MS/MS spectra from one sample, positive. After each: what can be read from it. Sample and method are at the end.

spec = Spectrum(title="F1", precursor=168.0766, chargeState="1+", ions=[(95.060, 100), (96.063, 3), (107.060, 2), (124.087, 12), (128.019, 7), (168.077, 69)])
Likely Spinacine, O=C(O)C1Cc2[nH]cnc2CN1 (C7H9N3O2, [M+H]+). Class: Carboxylic acids and derivatives. Elutes at 0.2 min.
Peaks:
168.077 C7H10N3O2+ precursor
124.087 C6H10N3+
95.060 C5H7N2+
Candidates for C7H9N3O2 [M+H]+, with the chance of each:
85% Spinacine, O=C(O)C1Cc2[nH]cnc2CN1
15% something else

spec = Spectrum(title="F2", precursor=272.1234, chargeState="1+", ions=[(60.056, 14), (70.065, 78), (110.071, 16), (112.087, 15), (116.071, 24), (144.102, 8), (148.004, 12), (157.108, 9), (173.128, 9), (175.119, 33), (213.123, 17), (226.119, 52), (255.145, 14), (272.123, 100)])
Best ion formula, uncertain: C11H18N3O5+. Elutes at 0.3 min.
Peaks:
272.123 C11H18N3O5+ precursor
226.119 C10H16N3O3+
213.123 C10H17N2O3+
173.128 C8H17N2O2+
144.102 C7H14NO2+
116.071 C5H10NO2+
112.087 C5H10N3+
110.071 C5H8N3+
70.065 C4H8N+

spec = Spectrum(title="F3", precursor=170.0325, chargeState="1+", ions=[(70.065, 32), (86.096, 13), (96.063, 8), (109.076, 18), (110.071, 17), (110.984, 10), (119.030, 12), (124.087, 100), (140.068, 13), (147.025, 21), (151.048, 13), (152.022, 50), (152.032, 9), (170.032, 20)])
Ion formula C4H9KN3O2+; adduct and structure open. This ion alone may not settle the call. Elutes at 0.3 min.

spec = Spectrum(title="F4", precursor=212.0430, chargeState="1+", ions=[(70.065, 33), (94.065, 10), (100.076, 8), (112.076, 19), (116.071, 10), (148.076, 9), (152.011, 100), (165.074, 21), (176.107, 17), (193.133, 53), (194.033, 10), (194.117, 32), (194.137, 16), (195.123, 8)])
[M+K]+ of C6H11N3O3; best candidate, uncertain: 2-oxoarginine, N=C(N)NCCCC(=O)C(=O)O. This ion alone may not settle the call. Elutes at 0.3 min.
Peaks:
194.033 C6H9KN3O2+
152.011 C5H7KNO2+
116.071 C5H10NO2+
112.076 C6H10NO+
100.076 C5H10NO+
94.065 C6H8N+
70.065 C4H8N+

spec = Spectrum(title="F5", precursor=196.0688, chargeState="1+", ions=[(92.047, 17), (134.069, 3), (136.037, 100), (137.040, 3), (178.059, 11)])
[M+Na]+ of C6H11N3O3; best candidate, uncertain: 2-oxoarginine, N=C(N)NCCCC(=O)C(=O)O. Class: Carboxylic acids and derivatives. This ion alone may not settle the call. Elutes at 0.3 min.
Peaks:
178.059 C6H9N3NaO2+
136.037 C5H7NNaO2+
92.047 C4H7NNa+

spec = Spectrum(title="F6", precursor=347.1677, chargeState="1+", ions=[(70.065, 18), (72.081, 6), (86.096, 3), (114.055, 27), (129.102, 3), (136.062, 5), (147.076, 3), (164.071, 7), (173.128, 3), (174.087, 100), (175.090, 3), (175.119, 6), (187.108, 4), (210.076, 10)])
Best ion formula, uncertain: C12H23N6O6+. This ion alone may not settle the call. Elutes at 0.3 min.
Peaks:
175.119 C6H15N4O2+
174.087 C6H12N3O3+
164.071 C9H10NO2+
136.062 C5H6N5+
114.055 C5H8NO2+
72.081 C4H10N+
70.065 C4H8N+

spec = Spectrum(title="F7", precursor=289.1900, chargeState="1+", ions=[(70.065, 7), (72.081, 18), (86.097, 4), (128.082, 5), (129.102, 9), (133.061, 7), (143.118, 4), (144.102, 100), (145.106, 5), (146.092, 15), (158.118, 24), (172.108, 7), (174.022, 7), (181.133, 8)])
Formula candidates: C17H25N2O2+ (69% of fragment height). Fragments with one fitting formula: 158.118 C8H16NO2+, 144.102 C7H14NO2+, 129.102 C6H13N2O+, 72.081 C4H10N+, 70.065 C4H8N+. Elutes at 0.3 min.

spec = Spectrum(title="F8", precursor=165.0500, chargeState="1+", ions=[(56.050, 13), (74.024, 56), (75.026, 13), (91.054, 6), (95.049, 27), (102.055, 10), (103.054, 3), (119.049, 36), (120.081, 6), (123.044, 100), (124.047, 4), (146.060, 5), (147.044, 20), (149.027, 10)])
Fragments with one fitting formula: 102.055 C4H8NO2+, 91.054 C7H7+, 74.024 C2H4NO2+. Elutes at 0.3 min.

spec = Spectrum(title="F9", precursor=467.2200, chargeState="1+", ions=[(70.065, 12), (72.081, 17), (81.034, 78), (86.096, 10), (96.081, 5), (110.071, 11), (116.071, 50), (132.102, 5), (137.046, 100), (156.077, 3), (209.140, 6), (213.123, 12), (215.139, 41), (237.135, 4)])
Formula candidates: C25H32N4O3P+ (98% of fragment height). Fragments with one fitting formula: 137.046 C5H5N4O+, 132.102 C6H14NO2+, 116.071 C5H10NO2+, 110.071 C5H8N3+, 96.081 C6H10N+, 86.096 C5H12N+, 81.034 C5H5O+, 72.081 C4H10N+, 70.065 C4H8N+. Elutes at 0.4 min.

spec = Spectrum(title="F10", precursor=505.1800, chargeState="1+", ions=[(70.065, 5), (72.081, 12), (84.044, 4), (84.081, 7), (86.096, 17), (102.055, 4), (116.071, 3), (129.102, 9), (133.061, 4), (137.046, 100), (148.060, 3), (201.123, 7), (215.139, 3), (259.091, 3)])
Fragments with one fitting formula: 137.046 C5H5N4O+, 129.102 C6H13N2O+, 86.096 C5H12N+, 84.081 C5H10N+, 72.081 C4H10N+. Elutes at 0.4 min.

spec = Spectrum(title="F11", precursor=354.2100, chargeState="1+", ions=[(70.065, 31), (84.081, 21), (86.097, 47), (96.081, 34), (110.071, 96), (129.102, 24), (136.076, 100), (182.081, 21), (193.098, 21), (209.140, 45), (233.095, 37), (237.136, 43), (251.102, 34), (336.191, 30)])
Fragments with one fitting formula: 136.076 C8H10NO+, 129.102 C6H13N2O+, 110.071 C5H8N3+, 96.081 C6H10N+, 86.097 C5H12N+, 84.081 C5H10N+, 70.065 C4H8N+. Elutes at 0.4 min.

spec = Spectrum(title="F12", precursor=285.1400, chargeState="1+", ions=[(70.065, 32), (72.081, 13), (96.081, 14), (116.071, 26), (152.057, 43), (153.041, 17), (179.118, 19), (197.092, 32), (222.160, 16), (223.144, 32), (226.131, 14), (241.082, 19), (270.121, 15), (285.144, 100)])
Fragments with one fitting formula: 116.071 C5H10NO2+, 96.081 C6H10N+, 72.081 C4H10N+, 70.065 C4H8N+. Elutes at 0.5 min.

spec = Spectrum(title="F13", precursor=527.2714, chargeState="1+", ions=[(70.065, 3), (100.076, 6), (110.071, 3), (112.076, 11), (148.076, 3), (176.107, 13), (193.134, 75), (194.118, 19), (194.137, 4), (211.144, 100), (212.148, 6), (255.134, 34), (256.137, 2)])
Fragments with one fitting formula: 112.076 C6H10NO+, 100.076 C5H10NO+. Elutes at 0.5 min.

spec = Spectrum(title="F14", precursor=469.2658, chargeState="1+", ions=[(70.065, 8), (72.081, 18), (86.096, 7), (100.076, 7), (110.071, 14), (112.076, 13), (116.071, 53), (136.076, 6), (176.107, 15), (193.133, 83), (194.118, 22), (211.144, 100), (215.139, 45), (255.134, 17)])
Formula candidates: C22H37N4O7+ (97% of fragment height). Fragments with one fitting formula: 136.076 C8H10NO+, 116.071 C5H10NO2+, 112.076 C6H10NO+, 110.071 C5H8N3+, 100.076 C5H10NO+, 86.096 C5H12N+, 72.081 C4H10N+, 70.065 C4H8N+. Elutes at 0.5 min.

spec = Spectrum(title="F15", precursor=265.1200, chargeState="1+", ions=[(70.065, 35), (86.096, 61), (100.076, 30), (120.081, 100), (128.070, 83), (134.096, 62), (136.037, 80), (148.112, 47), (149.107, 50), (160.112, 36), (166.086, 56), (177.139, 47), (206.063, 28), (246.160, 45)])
Fragments with one fitting formula: 160.112 C11H14N+, 149.107 C9H13N2+, 148.112 C10H14N+, 134.096 C9H12N+, 128.070 C6H10NO2+, 120.081 C8H10N+, 100.076 C5H10NO+, 86.096 C5H12N+, 70.065 C4H8N+. Elutes at 0.5 min.

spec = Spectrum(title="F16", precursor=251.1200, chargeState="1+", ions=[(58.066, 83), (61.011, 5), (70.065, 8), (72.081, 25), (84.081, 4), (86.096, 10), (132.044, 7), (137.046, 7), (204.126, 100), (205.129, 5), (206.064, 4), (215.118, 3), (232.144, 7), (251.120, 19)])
Formula candidates: C13H19N2OS+ (82% of fragment height). Fragments with one fitting formula: 86.096 C5H12N+, 72.081 C4H10N+, 70.065 C4H8N+, 58.066 C3H8N+. Elutes at 0.6 min.

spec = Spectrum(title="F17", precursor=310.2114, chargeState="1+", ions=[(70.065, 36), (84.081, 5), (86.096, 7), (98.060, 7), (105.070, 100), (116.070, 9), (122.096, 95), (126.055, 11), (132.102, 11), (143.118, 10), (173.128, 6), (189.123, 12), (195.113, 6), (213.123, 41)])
Best ion formula, uncertain: C16H28N3O3+. Elutes at 0.6 min.
Peaks:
213.123 C10H17N2O3+
195.113 C10H15N2O2+
189.123 C8H17N2O3+
173.128 C8H17N2O2+
143.118 C7H15N2O+
132.102 C6H14NO2+
126.055 C6H8NO2+
122.096 C8H12N+
116.070 C5H10NO2+
105.070 C8H9+
98.060 C5H8NO+
86.096 C5H12N+
84.081 C5H10N+
70.065 C4H8N+

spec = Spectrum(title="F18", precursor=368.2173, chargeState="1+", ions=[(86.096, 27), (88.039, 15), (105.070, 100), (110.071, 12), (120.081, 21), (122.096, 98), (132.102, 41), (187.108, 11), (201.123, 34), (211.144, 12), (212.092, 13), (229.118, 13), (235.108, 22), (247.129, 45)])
Best ion formula, uncertain: C18H30N3O5+. Elutes at 0.6 min.
Peaks:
247.129 C10H19N2O5+
235.108 C12H15N2O3+
229.118 C10H17N2O4+
212.092 C10H14NO4+
211.144 C11H19N2O2+
201.123 C9H17N2O3+
187.108 C8H15N2O3+
132.102 C6H14NO2+
122.096 C8H12N+
120.081 C8H10N+
110.071 C5H8N3+
105.070 C8H9+
88.039 C3H6NO2+
86.096 C5H12N+

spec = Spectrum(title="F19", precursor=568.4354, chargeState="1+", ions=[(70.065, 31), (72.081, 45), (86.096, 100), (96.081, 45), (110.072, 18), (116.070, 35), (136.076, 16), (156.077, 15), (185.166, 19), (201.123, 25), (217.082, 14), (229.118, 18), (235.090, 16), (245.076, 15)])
Fragments with one fitting formula: 156.077 C6H10N3O2+, 136.076 C8H10NO+, 116.070 C5H10NO2+, 96.081 C6H10N+, 86.096 C5H12N+, 72.081 C4H10N+, 70.065 C4H8N+. Elutes at 0.6 min.

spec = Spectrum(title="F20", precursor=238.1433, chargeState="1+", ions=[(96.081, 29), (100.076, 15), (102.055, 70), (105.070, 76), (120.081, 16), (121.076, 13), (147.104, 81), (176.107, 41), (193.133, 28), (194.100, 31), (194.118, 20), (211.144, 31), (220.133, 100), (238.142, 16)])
[M+H]+ of C13H19NO3; best candidate, uncertain: 2-[(1-hydroxy-1-phenylbutan-2-yl)amino]propanoic acid, CCC(NC(C)C(=O)O)C(O)c1ccccc1. Elutes at 0.6 min.
Peaks:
238.142 C13H20NO3+ precursor
220.133 C13H18NO2+
194.118 C11H16NO2+
176.107 C11H14NO+
147.104 C10H13N+•
120.081 C8H10N+
105.070 C8H9+
102.055 C4H8NO2+
100.076 C5H10NO+
96.081 C6H10N+
Candidates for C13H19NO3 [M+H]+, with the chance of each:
67% 2-[(1-hydroxy-1-phenylbutan-2-yl)amino]propanoic acid, CCC(NC(C)C(=O)O)C(O)c1ccccc1
11% Cc1ccc(C(O)C(C)NC(C)C(=O)O)cc1
22% something else

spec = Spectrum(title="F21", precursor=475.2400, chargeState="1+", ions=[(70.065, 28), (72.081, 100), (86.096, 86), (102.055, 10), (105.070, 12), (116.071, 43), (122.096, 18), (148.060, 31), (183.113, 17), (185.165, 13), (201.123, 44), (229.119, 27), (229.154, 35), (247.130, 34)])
Fragments with one fitting formula: 148.060 C5H10NO4+, 122.096 C8H12N+, 116.071 C5H10NO2+, 105.070 C8H9+, 102.055 C4H8NO2+, 86.096 C5H12N+, 72.081 C4H10N+, 70.065 C4H8N+. Elutes at 0.6 min.

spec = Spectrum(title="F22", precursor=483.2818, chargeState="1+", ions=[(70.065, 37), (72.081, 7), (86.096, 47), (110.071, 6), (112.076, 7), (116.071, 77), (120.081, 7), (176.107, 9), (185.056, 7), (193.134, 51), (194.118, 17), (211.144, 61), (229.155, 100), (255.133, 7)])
Fragments with one fitting formula: 120.081 C8H10N+, 116.071 C5H10NO2+, 112.076 C6H10NO+, 110.071 C5H8N3+, 86.096 C5H12N+, 72.081 C4H10N+, 70.065 C4H8N+. Elutes at 0.6 min.

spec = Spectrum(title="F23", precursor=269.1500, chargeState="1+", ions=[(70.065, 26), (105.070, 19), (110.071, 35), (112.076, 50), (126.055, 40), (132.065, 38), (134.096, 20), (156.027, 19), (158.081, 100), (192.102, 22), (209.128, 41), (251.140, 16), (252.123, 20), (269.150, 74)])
Best ion formula, uncertain: C13H21N2O4+. Elutes at 0.7 min.
Peaks:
269.150 C13H21N2O4+ precursor
252.123 C13H18NO4+
209.128 C11H17N2O2+
192.102 C11H14NO2+
158.081 C7H12NO3+
134.096 C9H12N+
132.065 C5H10NO3+
126.055 C6H8NO2+
112.076 C6H10NO+
105.070 C8H9+
70.065 C4H8N+

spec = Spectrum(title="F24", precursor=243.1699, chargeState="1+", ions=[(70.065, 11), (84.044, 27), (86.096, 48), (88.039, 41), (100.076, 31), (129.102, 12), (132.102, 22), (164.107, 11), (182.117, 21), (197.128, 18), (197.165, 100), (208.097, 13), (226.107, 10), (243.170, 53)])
C12H23N2O3+; most likely C12H22N2O3 as [M+H]+. No structure assigned. Class: Carboxylic acids and derivatives. Elutes at 0.7 min.
Peaks:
243.170 C12H23N2O3+ precursor
197.165 C11H21N2O+
197.128 C10H17N2O2+
182.117 C10H16NO2+
164.107 C10H14NO+
132.102 C6H14NO2+
129.102 C6H13N2O+
100.076 C5H10NO+
88.039 C3H6NO2+
86.096 C5H12N+
84.044 C4H6NO+
70.065 C4H8N+

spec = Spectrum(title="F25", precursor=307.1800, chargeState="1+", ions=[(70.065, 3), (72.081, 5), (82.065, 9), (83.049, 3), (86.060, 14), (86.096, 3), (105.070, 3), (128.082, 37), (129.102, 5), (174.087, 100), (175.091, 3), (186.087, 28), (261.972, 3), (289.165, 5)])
Fragments with one fitting formula: 174.087 C6H12N3O3+, 128.082 C5H10N3O+, 86.060 C4H8NO+, 82.065 C5H8N+, 72.081 C4H10N+. Elutes at 0.7 min.

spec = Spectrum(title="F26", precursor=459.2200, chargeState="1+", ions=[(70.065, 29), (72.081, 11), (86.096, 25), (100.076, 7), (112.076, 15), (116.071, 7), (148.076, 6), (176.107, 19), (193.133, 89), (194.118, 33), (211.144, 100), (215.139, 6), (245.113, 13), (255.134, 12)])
Fragments with one fitting formula: 116.071 C5H10NO2+, 112.076 C6H10NO+, 100.076 C5H10NO+, 86.096 C5H12N+, 72.081 C4H10N+, 70.065 C4H8N+. Elutes at 0.8 min.

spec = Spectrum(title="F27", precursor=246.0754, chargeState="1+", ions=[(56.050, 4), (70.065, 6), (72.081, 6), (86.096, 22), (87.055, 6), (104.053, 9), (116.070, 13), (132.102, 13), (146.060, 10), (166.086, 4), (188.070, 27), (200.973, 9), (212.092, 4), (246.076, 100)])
Best ion formula, uncertain: C13H12NO4+. Elutes at 0.8 min.

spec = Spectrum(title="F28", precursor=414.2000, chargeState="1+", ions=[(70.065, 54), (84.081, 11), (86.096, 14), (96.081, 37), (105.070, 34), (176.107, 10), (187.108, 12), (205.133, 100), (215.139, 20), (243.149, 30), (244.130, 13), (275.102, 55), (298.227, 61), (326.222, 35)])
Fragments with one fitting formula: 105.070 C8H9+, 96.081 C6H10N+, 86.096 C5H12N+, 84.081 C5H10N+, 70.065 C4H8N+. Elutes at 0.8 min.

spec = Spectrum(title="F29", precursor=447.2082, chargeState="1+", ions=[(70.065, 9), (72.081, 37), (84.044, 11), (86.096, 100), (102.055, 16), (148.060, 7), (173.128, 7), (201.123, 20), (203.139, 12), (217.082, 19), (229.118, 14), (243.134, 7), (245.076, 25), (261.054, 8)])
C18H31N4O9+; most likely C18H30N4O9 as [M+H]+. No structure assigned. A better scan would help confirm this. Elutes at 0.8 min.
Peaks:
245.076 C9H13N2O6+
243.134 C11H19N2O4+
229.118 C10H17N2O4+
217.082 C8H13N2O5+
203.139 C9H19N2O3+
201.123 C9H17N2O3+
173.128 C8H17N2O2+
148.060 C5H10NO4+
102.055 C4H8NO2+
86.096 C5H12N+
84.044 C4H6NO+
72.081 C4H10N+
70.065 C4H8N+

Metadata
Source given for the study: environmental samples
MS platform: Q Exactive
Study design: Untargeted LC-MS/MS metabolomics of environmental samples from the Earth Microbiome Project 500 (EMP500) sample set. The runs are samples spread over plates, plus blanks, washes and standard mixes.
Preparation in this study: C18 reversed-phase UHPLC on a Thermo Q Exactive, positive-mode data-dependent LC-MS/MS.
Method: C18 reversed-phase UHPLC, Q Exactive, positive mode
Dataset: EMP 500 Metabolomics
